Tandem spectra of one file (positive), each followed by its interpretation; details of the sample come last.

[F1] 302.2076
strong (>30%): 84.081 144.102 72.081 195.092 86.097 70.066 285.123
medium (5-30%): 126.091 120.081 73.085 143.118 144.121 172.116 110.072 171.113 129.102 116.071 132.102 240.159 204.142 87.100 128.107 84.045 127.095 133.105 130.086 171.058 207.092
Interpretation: Likely formula C14H27N3O4 ([M+H]+, ion C14H28N3O4+). A better scan would help confirm this. Confidence 0.91. Elutes at 7.8 min.
Assigned peaks: 70.066 = C4H8N+ | 72.081 = C4H10N+ | 84.045 = C4H6NO+ | 84.081 = C5H10N+ | 86.097 = C5H12N+ | 110.072 = C5H8N3+ | 116.071 = C5H10NO2+ | 120.081 = C8H10N+ | 126.091 = C7H12NO+ | 128.107 = C7H14NO+ | 129.102 = C6H13N2O+ | 130.086 = C6H12NO2+ | 132.102 = C6H14NO2+ | 143.118 = C7H15N2O+ | 144.102 = C7H14NO2+ | 171.113 = C8H15N2O2+ | 240.159 = C13H22NO3+ (loss of CH6N2O)

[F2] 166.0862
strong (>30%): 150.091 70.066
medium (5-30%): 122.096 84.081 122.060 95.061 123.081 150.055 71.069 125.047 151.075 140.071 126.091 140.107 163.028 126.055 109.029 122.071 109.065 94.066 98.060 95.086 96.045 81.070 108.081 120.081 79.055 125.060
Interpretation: The ion is C9H12NO2+. Possibly formed in the source. Confidence 0.93. Elutes at 7.8 min.
Assigned peaks: 70.066 = C4H8N+ (loss of C5H4O2) | 79.055 = C6H7+ (loss of C3H5NO2) | 81.070 = C6H9+ (loss of C3H3NO2) | 84.081 = C5H10N+ (loss of C4H2O2) | 94.066 = C6H8N+ (loss of C3H4O2) | 95.086 = C7H11+ (loss of C2HNO2) | 96.045 = C5H6NO+ (loss of C4H6O) | 98.060 = C5H8NO+ (loss of C4H4O) | 108.081 = C7H10N+ (loss of C2H2O2) | 109.029 = C6H5O2+ (loss of C3H7N) | 109.065 = C7H9O+ (loss of C2H3NO) | 120.081 = C8H10N+ (loss of CH2O2) | 122.060 = C7H8NO+ (loss of C2H4O) | 122.096 = C8H12N+ (loss of CO2) | 123.081 = C8H11O+ (loss of HNCO) | 125.047 = C6H7NO2+• | 125.060 = C7H9O2+ (loss of C2H3N) | 126.055 = C6H8NO2+ (loss of C3H4) | 140.071 = C7H10NO2+ (loss of C2H2) | 150.055 = C8H8NO2+ (loss of CH4)

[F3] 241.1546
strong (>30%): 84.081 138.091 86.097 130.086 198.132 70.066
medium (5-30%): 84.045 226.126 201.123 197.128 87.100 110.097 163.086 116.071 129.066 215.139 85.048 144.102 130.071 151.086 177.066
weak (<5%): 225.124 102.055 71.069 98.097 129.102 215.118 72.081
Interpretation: Tentative composition C12H21N2O3+. This spectrum alone may not be enough to confirm it. Confidence 0.82. Elutes at 7.8 min.
Assigned peaks: 70.066 = C4H8N+ | 72.081 = C4H10N+ | 84.045 = C4H6NO+ | 84.081 = C5H10N+ | 86.097 = C5H12N+ | 98.097 = C6H12N+ | 102.055 = C4H8NO2+ | 110.097 = C7H12N+ | 116.071 = C5H10NO2+ | 129.066 = C5H9N2O2+ | 129.102 = C6H13N2O+ | 130.086 = C6H12NO2+ | 138.091 = C8H12NO+ | 144.102 = C7H14NO2+ (loss of C5H7NO) | 151.086 = C8H11N2O+ (loss of C4H10O2) | 163.086 = C9H11N2O+ (loss of C3H10O2) | 197.128 = C10H17N2O2+ (loss of C2H4O) | 201.123 = C9H17N2O3+ (loss of C3H4) | 215.139 = C10H19N2O3+ (loss of C2H2) | 225.124 = C11H17N2O3+ (loss of CH4)

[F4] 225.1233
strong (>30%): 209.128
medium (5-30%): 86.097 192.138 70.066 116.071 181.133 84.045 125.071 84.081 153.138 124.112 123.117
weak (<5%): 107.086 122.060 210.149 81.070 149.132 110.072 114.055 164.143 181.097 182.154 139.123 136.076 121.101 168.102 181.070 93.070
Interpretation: The ion is C11H17N2O3+. Elutes at 7.8 min.

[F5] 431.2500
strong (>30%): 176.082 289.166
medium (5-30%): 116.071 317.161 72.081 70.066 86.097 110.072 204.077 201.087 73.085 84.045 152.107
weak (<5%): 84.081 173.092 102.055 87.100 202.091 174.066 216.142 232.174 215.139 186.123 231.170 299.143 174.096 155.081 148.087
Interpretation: Likely formula C19H34N4O7 ([M+H]+, ion C19H35N4O7+). A better scan would help confirm this. Confidence 0.87. Elutes at 7.8 min.
Assigned peaks: 70.066 = C4H8N+ | 72.081 = C4H10N+ | 84.045 = C4H6NO+ | 84.081 = C5H10N+ | 86.097 = C5H12N+ | 102.055 = C4H8NO2+ | 110.072 = C5H8N3+ | 116.071 = C5H10NO2+ | 152.107 = C9H14NO+ | 173.092 = C7H13N2O3+ | 176.082 = C9H10N3O+ | 201.087 = C8H13N2O4+ | 204.077 = C10H10N3O2+ | 289.166 = C14H25O6+

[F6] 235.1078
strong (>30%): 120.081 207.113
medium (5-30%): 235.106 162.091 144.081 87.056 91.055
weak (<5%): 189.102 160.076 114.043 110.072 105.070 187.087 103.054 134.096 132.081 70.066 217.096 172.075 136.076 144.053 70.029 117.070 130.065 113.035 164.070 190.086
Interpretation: [M+H]+ of C12H14N2O3; a weak lead is CYCLO(-PHE-SER), O=C1NC(Cc2ccccc2)C(=O)NC1CO or something close to it. Confidence 0.61. Elutes at 7.8 min.
Assigned peaks: 87.056 = C3H7N2O+ | 91.055 = C7H7+ | 120.081 = C8H10N+ | 144.081 = C10H10N+ (loss of C2H5NO3) | 160.076 = C10H10NO+ (loss of C2H5NO2) | 162.091 = C10H12NO+ (loss of C2H3NO2) | 189.102 = C11H13N2O+ (loss of CH2O2) | 207.113 = C11H15N2O2+ (loss of CO) | 235.106 = precursor
Ranked candidates: CYCLO(-PHE-SER), O=C1NC(Cc2ccccc2)C(=O)NC1CO as [M+H]+ (0.61) | Ser-phe, NC(CO)C(=O)NC(Cc1ccccc1)C(=O)O as [M+H-H2O]+ (0.06) | other (0.33)

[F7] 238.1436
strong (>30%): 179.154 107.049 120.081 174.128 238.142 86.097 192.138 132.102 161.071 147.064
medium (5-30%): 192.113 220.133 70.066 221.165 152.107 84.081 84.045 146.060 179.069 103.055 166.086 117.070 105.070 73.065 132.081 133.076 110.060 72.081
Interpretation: Neutral losses: H2O to 220.133, CH2O2 to 192.138, CH2O2 + H2O to 174.128. Small ions: 174.128 C12H16N+, 152.107 C9H14NO+, 132.102 C6H14NO2+, 132.081 C9H10N+, 120.081 C8H10N+, 117.070 C9H9+, 110.060 C6H8NO+, 107.049 C7H7O+, 105.070 C8H9+, 103.055 C8H7+, 86.097 C5H12N+, 84.081 C5H10N+, 84.045 C4H6NO+. Possible markers: 120.081 (phenylalanine immonium), 86.097 (leucine or isoleucine immonium). Elutes at 7.9 min.

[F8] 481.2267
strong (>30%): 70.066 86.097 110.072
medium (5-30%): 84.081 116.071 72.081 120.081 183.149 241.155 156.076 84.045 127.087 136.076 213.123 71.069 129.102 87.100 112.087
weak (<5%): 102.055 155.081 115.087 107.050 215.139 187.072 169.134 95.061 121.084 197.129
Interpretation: Small ions: 136.076 C8H10NO+, 129.102 C6H13N2O+, 127.087 C6H11N2O+, 120.081 C8H10N+, 116.071 C5H10NO2+, 112.087 C5H10N3+, 110.072 C5H8N3+, 86.097 C5H12N+, 84.081 C5H10N+, 84.045 C4H6NO+. Possible markers: 110.072 (histidine immonium), 86.097 (leucine or isoleucine immonium), 84.081 (lysine or pipecolate immonium). Elutes at 7.9 min.

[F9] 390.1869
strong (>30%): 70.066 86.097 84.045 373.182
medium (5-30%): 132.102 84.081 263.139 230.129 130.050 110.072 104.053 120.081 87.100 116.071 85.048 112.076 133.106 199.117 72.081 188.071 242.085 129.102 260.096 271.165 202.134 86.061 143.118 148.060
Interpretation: Tentative composition C16H28N3O8+. This spectrum alone may not be enough to confirm it. Confidence 0.76. Elutes at 7.9 min.
Assigned peaks: 70.066 = C4H8N+ | 72.081 = C4H10N+ | 84.045 = C4H6NO+ | 84.081 = C5H10N+ | 86.061 = C4H8NO+ | 86.097 = C5H12N+ | 110.072 = C5H8N3+ | 112.076 = C6H10NO+ | 116.071 = C5H10NO2+ | 120.081 = C8H10N+ | 129.102 = C6H13N2O+ | 130.050 = C5H8NO3+ | 132.102 = C6H14NO2+ | 143.118 = C7H15N2O+ | 148.060 = C5H10NO4+ | 188.071 = C11H10NO2+ | 202.134 = C12H16N3+ | 230.129 = C13H16N3O+ | 263.139 = C14H19N2O3+ | 271.165 = C13H23N2O4+
Ranked candidates for C16H27N3O8 [M+H]+: Glu-Glu-Leu, CC(C)CC(NC(=O)C(CCC(=O)O)NC(=O)C(N)CCC(=O)O)C(=O)O (0.22) | Glu-Glu-Ile, CCC(C)C(NC(=O)C(CCC(=O)O)NC(=O)C(N)CCC(=O)O)C(=O)O (0.04) | other (0.74)

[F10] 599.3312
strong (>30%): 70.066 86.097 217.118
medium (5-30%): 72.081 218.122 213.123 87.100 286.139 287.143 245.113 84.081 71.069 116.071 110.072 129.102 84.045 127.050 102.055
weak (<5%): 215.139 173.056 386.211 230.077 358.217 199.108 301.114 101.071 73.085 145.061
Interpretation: Small ions: 129.102 C6H13N2O+, 127.050 C5H7N2O2+, 116.071 C5H10NO2+, 110.072 C5H8N3+, 102.055 C4H8NO2+, 86.097 C5H12N+, 84.081 C5H10N+, 84.045 C4H6NO+. Possible markers: 86.097 (leucine or isoleucine immonium). Elutes at 7.9 min.

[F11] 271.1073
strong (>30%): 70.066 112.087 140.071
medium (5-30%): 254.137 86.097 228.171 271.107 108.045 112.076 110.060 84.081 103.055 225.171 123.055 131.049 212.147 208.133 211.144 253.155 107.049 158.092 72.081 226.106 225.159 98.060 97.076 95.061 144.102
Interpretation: Tentative composition C15H15N2O3+. Another ion of the same compound would help confirm this. Confidence 0.52. Elutes at 7.9 min.
Assigned peaks: 70.066 = C4H8N+ | 84.081 = C5H10N+ | 95.061 = C5H7N2+ | 97.076 = C5H9N2+ | 98.060 = C5H8NO+ | 103.055 = C8H7+ | 107.049 = C7H7O+ | 108.045 = C6H6NO+ | 110.060 = C6H8NO+ | 112.076 = C6H10NO+ | 123.055 = C6H7N2O+ | 131.049 = C9H7O+ | 140.071 = C7H10NO2+ | 271.107 = precursor

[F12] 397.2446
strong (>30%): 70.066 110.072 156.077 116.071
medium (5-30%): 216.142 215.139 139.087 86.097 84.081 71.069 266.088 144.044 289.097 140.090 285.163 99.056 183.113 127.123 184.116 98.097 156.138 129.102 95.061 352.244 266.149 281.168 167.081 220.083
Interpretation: Tentative composition C19H33N4O5+. Another ion of the same compound would help confirm this. Confidence 0.80. Elutes at 7.9 min.
Assigned peaks: 70.066 = C4H8N+ | 84.081 = C5H10N+ | 86.097 = C5H12N+ | 95.061 = C5H7N2+ | 98.097 = C6H12N+ | 99.056 = C4H7N2O+ | 110.072 = C5H8N3+ | 116.071 = C5H10NO2+ | 127.123 = C7H15N2+ | 129.102 = C6H13N2O+ | 139.087 = C7H11N2O+ | 144.044 = C9H6NO+ | 156.077 = C6H10N3O2+ | 156.138 = C9H18NO+ | 167.081 = C8H11N2O2+ | 183.113 = C9H15N2O2+ | 215.139 = C10H19N2O3+

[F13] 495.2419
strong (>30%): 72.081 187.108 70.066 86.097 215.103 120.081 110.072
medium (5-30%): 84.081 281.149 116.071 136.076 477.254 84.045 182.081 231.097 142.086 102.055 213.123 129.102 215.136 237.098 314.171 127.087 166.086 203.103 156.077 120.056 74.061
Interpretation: Small ions: 156.077 C6H10N3O2+, 142.086 C7H12NO2+, 136.076 C8H10NO+, 129.102 C6H13N2O+, 127.087 C6H11N2O+, 120.081 C8H10N+, 120.056 C6H6N3+, 116.071 C5H10NO2+, 110.072 C5H8N3+, 102.055 C4H8NO2+, 86.097 C5H12N+, 84.081 C5H10N+, 84.045 C4H6NO+. Possible markers: 120.081 (phenylalanine immonium), 110.072 (histidine immonium), 86.097 (leucine or isoleucine immonium). Elutes at 8.0 min.

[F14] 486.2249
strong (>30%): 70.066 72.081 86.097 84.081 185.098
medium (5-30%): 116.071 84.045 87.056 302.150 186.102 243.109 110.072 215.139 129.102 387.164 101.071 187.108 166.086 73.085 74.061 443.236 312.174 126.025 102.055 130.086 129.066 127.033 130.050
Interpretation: Small ions: 130.086 C6H12NO2+, 130.050 C5H8NO3+, 129.102 C6H13N2O+, 129.066 C5H9N2O2+, 116.071 C5H10NO2+, 110.072 C5H8N3+, 102.055 C4H8NO2+, 101.071 C4H9N2O+, 87.056 C3H7N2O+, 86.097 C5H12N+, 84.081 C5H10N+, 84.045 C4H6NO+. Possible markers: 86.097 (leucine or isoleucine immonium), 84.081 (lysine or pipecolate immonium), 84.045 (glutamate or glutamine fragment). Elutes at 8.0 min.

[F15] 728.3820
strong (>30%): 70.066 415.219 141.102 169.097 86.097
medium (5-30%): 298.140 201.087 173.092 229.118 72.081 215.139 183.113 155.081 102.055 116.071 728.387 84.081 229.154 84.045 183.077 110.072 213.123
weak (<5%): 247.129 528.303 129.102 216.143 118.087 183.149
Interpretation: Small ions: 173.092 C7H13N2O3+, 169.097 C8H13N2O2+, 155.081 C7H11N2O2+, 141.102 C7H13N2O+, 116.071 C5H10NO2+, 110.072 C5H8N3+, 102.055 C4H8NO2+, 86.097 C5H12N+, 84.081 C5H10N+, 84.045 C4H6NO+. Possible markers: 86.097 (leucine or isoleucine immonium). Elutes at 8.0 min.

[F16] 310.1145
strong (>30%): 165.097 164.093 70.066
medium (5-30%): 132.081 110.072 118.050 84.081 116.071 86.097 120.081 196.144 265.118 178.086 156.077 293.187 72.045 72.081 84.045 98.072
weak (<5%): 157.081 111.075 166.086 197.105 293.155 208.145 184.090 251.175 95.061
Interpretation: Tentative composition C12H16N5O5+. A better scan would help confirm this. Confidence 0.79. Elutes at 8.0 min.
Assigned peaks: 70.066 = C4H8N+ | 72.045 = C3H6NO+ | 72.081 = C4H10N+ | 84.045 = C4H6NO+ | 84.081 = C5H10N+ | 86.097 = C5H12N+ | 98.072 = C4H8N3+ | 110.072 = C5H8N3+ | 116.071 = C5H10NO2+ | 118.050 = C4H8NO3+ | 120.081 = C8H10N+ | 132.081 = C9H10N+ | 156.077 = C6H10N3O2+ | 164.093 = C7H10N5+ | 166.086 = C9H12NO2+ | 178.086 = C10H12NO2+ | 265.118 = C11H15N5O3+•

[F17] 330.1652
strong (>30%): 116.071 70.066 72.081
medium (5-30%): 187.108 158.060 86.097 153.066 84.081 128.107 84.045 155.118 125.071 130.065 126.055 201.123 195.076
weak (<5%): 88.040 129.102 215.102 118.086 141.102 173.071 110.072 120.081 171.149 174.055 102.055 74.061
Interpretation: Small ions: 158.060 C10H8NO+, 155.118 C8H15N2O+, 153.066 C7H9N2O2+, 130.065 C9H8N+, 128.107 C7H14NO+, 126.055 C6H8NO2+, 125.071 C6H9N2O+, 116.071 C5H10NO2+, 86.097 C5H12N+, 84.081 C5H10N+, 84.045 C4H6NO+. Elutes at 8.0 min.

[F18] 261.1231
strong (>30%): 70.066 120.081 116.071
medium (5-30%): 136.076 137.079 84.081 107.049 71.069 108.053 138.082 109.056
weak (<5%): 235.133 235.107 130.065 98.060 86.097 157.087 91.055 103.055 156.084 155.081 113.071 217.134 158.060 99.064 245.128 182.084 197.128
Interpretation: [M+H]+ of C14H16N2O3; a weak lead is cyclo(tyrosyl-prolyl), O=C1NC(Cc2ccc(O)cc2)C(=O)N2CCCC12 or something close to it. Confidence 0.70. Elutes at 8.0 min.
Assigned peaks: 70.066 = C4H8N+ | 84.081 = C5H10N+ | 107.049 = C7H7O+ | 116.071 = C5H10NO2+ | 120.081 = C8H10N+ | 130.065 = C9H8N+ | 136.076 = C8H10NO+
Ranked candidates for C14H16N2O3 [M+H]+: cyclo(tyrosyl-prolyl), O=C1NC(Cc2ccc(O)cc2)C(=O)N2CCCC12 (0.70) | cyclo(-L-Phe-D-6-Hyp), O=C1C(Cc2ccccc2)N=C(O)C2(O)CCCN12 (0.08) | 3S-hydroxylcyclo(S-Pro-S-Phe), O=C1NC(Cc2ccccc2)C(=O)N2C(O)CCC12 (0.07) | cyclo(Phe-4-Hyp), O=C1C(Cc2ccccc2)N=C(O)C2CC(O)CN12 (0.04) | other (0.11)

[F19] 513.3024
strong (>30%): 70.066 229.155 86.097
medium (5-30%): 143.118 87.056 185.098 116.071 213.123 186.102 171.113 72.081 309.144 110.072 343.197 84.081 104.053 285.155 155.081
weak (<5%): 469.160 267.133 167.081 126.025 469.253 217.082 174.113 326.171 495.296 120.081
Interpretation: Likely formula C23H40N6O7 ([M+H]+, ion C23H41N6O7+). A better scan would help confirm this. Confidence 0.89. Elutes at 8.0 min.
Assigned peaks: 70.066 = C4H8N+ | 72.081 = C4H10N+ | 84.081 = C5H10N+ | 86.097 = C5H12N+ | 87.056 = C3H7N2O+ | 110.072 = C5H8N3+ | 116.071 = C5H10NO2+ | 143.118 = C7H15N2O+ | 155.081 = C7H11N2O2+ | 167.081 = C8H11N2O2+ | 171.113 = C8H15N2O2+ | 213.123 = C10H17N2O3+ | 229.155 = C11H21N2O3+ | 285.155 = C12H21N4O4+ | 343.197 = C15H27N4O5+

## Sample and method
Source given for the study: Streptomyces
Acquired on: Q Exactive
Study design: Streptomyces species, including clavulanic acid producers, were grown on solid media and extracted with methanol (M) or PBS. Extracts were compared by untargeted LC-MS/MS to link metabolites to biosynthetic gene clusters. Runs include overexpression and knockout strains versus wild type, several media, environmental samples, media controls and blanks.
Sample: medium: SY; genotype: wild type; extract: methanol
Project: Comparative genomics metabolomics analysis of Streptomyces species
